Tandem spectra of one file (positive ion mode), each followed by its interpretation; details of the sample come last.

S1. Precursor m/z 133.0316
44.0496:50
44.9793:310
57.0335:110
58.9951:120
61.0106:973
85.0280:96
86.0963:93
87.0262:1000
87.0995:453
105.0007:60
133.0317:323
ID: C5H9O2S+; most likely C5H8O2S as [M+H]+. No structure assigned. The spectrum may be mixed. Retention time: 8.4 min. Collision energy 50.
Structure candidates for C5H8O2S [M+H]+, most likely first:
- 0.19 3-methylsulfanyloxolan-2-one, CSC1CCOC1=O
- 0.81 something else
Peak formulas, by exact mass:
- 44.9793 = CHS+ loss of C4H8O2
- 57.0335 = C3H5O+ loss of C2H4OS
- 58.9951 = C2H3S+ loss of C3H6O2
- 61.0106 = C2H5S+ loss of C3H4O2
- 85.0280 = C4H5O2+ loss of CH4S
- 87.0262 = C4H7S+ loss of CH2O2
- 105.0007 = C3H5O2S+ loss of C2H4
- 133.0317 = C5H9O2S+ (precursor)

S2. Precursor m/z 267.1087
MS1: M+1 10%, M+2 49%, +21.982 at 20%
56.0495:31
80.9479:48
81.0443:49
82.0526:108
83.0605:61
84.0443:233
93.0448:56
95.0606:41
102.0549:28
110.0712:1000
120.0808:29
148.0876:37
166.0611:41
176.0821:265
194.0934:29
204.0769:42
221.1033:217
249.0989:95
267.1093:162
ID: Tentatively O=C1CCC(C(=O)NC(Cc2cnc[nH]2)C(=O)O)N1 or a related isomer (C11H14N4O4, [M+H]+). Retention time: 8.5 min. Collision energy 50.
Structure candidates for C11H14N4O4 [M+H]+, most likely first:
- 0.36 O=C1CCC(C(=O)NC(Cc2cnc[nH]2)C(=O)O)N1
- 0.64 something else
Peak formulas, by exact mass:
- 81.0443 = C4H5N2+
- 83.0605 = C4H7N2+
- 84.0443 = C4H6NO+
- 93.0448 = C5H5N2+
- 95.0606 = C5H7N2+
- 110.0712 = C5H8N3+
- 166.0611 = C7H8N3O2+
- 176.0821 = C9H10N3O+ loss of C2H5NO3
- 204.0769 = C10H10N3O2+ loss of CH5NO2
- 221.1033 = C10H13N4O2+ loss of CH2O2
- 249.0989 = C11H13N4O3+ loss of H2O
- 267.1093 = C11H15N4O4+ (precursor)

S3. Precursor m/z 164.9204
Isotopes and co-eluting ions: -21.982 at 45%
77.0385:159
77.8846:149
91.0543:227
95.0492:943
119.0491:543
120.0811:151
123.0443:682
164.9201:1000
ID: No formula scored well. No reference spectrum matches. Retention time: 8.5 min. Collision energy 50.

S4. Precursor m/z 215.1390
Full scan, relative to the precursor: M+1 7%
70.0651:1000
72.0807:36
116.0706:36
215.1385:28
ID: Likely H-Pro-Val-OH, CC(C)C(NC(=O)C1CCCN1)C(=O)O or a close isomer (C10H18N2O3, [M+H]+). Retention time: 8.5 min. Collision energy 50.
Structure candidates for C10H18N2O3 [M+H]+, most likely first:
- 0.78 H-Pro-Val-OH, CC(C)C(NC(=O)C1CCCN1)C(=O)O
- 0.22 something else
Peak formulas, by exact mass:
- 70.0651 = C4H8N+
- 215.1385 = C10H19N2O3+ (precursor)

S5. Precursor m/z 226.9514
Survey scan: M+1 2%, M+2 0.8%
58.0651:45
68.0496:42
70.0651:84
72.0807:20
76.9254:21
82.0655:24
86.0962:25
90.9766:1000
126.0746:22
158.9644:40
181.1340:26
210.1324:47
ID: Likely inorganic or metal-containing ion. Retention time: 8.5 min. Collision energy 50.

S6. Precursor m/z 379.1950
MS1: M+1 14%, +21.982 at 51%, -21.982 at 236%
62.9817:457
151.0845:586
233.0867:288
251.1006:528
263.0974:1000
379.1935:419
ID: Best ion formula, uncertain: C16H28N4NaO5+. A better scan would help confirm this. Retention time: 8.5 min. Collision energy 50.

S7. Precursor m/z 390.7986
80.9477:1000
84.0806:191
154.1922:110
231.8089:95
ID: Likely inorganic or metal-containing ion. Retention time: 8.5 min. Collision energy 50.

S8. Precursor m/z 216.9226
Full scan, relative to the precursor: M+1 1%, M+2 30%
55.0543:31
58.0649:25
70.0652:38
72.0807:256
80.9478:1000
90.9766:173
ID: Probably not a sample metabolite as such: salt cluster ion, C2H2O4ClNa4+. Retention time: 8.5 min. Collision energy 50.

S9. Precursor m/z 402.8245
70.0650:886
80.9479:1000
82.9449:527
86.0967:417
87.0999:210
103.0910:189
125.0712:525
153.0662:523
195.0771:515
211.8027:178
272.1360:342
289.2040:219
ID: Likely inorganic or metal-containing ion. A better scan would help confirm this. Retention time: 8.5 min. Collision energy 50.

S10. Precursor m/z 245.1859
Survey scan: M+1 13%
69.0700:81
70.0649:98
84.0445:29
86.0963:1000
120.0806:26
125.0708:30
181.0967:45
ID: Tentatively H-Leu-Ile-OH, CCC(C)C(NC(=O)C(N)CC(C)C)C(=O)O or a related isomer (C12H24N2O3, [M+H]+). Retention time: 8.5 min. Collision energy 50.
Peak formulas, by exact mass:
- 69.0700 = C5H9+
- 70.0649 = C4H8N+
- 86.0963 = C5H12N+

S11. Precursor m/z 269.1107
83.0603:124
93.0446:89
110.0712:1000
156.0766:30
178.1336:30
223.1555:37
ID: Ion formula C10H18N2NaO5+; adduct and structure open. Another ion of the same compound would help confirm this. The spectrum may be mixed. Retention time: 8.5 min. Collision energy 50.

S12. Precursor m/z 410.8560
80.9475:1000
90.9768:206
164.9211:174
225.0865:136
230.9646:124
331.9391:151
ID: Probably not a sample metabolite as such: salt cluster ion, C4O4Cl2F6Na5+. Retention time: 8.5 min. Collision energy 50.

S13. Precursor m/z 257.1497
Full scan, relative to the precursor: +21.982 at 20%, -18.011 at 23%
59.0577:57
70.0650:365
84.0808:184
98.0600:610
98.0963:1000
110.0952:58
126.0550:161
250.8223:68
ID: C12H21N2O4+; most likely C12H20N2O4 as [M+H]+. No structure assigned. Retention time: 8.5 min. Collision energy 50.
Structure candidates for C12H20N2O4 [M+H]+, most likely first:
- 0.10 CCC(C)C(NC(=O)CN1CCCC1=O)C(=O)O
- 0.06 CC(C)CC(NC(=O)C1CCCN1C=O)C(=O)O (in silico)
- 0.05 CCC(C)C(NC(=O)C1CCCN1C=O)C(=O)O (in silico)
- 0.03 CC(C)CC(NC(=O)CN1CCCC1=O)C(=O)O
- 0.76 something else
Peak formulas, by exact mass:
- 70.0650 = C4H8N+
- 84.0808 = C5H10N+
- 98.0600 = C5H8NO+
- 98.0963 = C6H12N+
- 126.0550 = C6H8NO2+

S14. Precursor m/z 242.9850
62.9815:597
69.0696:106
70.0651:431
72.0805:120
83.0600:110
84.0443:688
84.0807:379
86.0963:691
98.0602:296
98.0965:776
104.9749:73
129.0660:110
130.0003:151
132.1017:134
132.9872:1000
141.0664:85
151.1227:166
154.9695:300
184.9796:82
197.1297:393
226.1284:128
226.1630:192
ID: No formula scored well. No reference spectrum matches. The spectrum may be mixed. Retention time: 8.5 min. Collision energy 50.

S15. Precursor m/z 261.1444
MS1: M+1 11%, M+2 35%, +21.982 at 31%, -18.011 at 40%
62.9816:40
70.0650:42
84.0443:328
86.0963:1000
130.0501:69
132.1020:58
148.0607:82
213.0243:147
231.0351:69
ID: Likely Leu-Glu, CC(C)CC(N)C(=O)NC(CCC(=O)O)C(=O)O or a close isomer (C11H20N2O5, [M+H]+). Retention time: 8.5 min. Collision energy 50.
Structure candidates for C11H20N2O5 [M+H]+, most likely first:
- 0.86 Leu-Glu, CC(C)CC(N)C(=O)NC(CCC(=O)O)C(=O)O
- 0.14 something else
Peak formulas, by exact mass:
- 70.0650 = C4H8N+
- 84.0443 = C4H6NO+
- 86.0963 = C5H12N+
- 130.0501 = C5H8NO3+
- 132.1020 = C6H14NO2+
- 148.0607 = C5H10NO4+

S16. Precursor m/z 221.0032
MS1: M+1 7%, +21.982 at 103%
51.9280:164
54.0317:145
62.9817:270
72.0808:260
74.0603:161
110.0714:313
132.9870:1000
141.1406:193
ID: No formula scored well. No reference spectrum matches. Retention time: 8.5 min. Collision energy 50.

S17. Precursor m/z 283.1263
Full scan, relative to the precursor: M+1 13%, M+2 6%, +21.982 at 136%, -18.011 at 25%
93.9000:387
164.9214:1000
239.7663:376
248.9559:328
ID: Ion formula C11H20N2NaO5+; adduct and structure open. A better scan would help confirm this. Some main peaks are unassigned, so the spectrum may be mixed. Retention time: 8.5 min. Collision energy 50.

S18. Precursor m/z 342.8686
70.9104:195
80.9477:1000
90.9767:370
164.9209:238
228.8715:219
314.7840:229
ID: Probably not a sample metabolite as such: salt cluster ion, C3H3O6Cl2Na6+. Retention time: 8.5 min. Collision energy 50.

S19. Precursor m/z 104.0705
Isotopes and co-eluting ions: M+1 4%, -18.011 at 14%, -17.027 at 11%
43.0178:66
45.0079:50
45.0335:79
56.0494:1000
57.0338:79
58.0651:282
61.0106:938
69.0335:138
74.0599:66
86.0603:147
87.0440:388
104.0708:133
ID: C4H10NO2+; most likely C4H9NO2 as [M+H]+. No structure assigned. Retention time: 8.5 min. Collision energy 50.
Structure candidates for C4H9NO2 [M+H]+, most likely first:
- 0.11 (3-aminooxetan-3-yl)methanol, NC1(CO)COC1
- 0.89 something else
Peak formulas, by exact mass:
- 43.0178 = C2H3O+ loss of C2H7NO
- 45.0335 = C2H5O+ loss of C2H5NO
- 56.0494 = C3H6N+ loss of CH4O2
- 57.0338 = C3H5O+ loss of CH5NO
- 58.0651 = C3H8N+ loss of CH2O2
- 69.0335 = C4H5O+ loss of H2O + NH3
- 74.0599 = C3H8NO+ loss of CH2O
- 86.0603 = C4H8NO+ loss of H2O
- 87.0440 = C4H7O2+ loss of NH3
- 104.0708 = C4H10NO2+ (precursor)

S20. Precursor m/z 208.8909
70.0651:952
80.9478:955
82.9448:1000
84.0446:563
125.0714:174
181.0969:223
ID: No formula scored well. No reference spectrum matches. Retention time: 8.5 min. Collision energy 50.

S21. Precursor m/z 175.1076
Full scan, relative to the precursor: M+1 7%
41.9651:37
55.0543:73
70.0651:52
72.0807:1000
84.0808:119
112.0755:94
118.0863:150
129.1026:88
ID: Tentatively Gly-Val, CC(C)C(NC(=O)CN)C(=O)O or a related isomer (C7H14N2O3, [M+H]+). Retention time: 8.5 min. Collision energy 50.
Structure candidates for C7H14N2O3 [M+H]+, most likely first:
- 0.57 Gly-Val, CC(C)C(NC(=O)CN)C(=O)O
- 0.04 Glycylnorvaline, CCCC(NC(=O)CN)C(=O)O
- 0.39 something else
Peak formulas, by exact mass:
- 55.0543 = C4H7+
- 70.0651 = C4H8N+
- 72.0807 = C4H10N+
- 84.0808 = C5H10N+ loss of C2H5NO3
- 112.0755 = C6H10NO+ loss of CH5NO2
- 118.0863 = C5H12NO2+ loss of C2H3NO
- 129.1026 = C6H13N2O+ loss of CH2O2

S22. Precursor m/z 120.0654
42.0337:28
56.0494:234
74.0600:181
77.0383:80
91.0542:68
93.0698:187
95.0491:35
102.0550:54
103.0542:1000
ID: Ion formula C4H10NO3+; adduct and structure open. The spectrum may be mixed. Retention time: 8.4 min. Collision energy 50.

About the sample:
Organism: Escherichia coli
Instrument: Thermo Orbitrap Exploris 240
Time: 0 h
Material: culture supernatant
Treatment: untreated growth control
Strain: clinical isolate
Title: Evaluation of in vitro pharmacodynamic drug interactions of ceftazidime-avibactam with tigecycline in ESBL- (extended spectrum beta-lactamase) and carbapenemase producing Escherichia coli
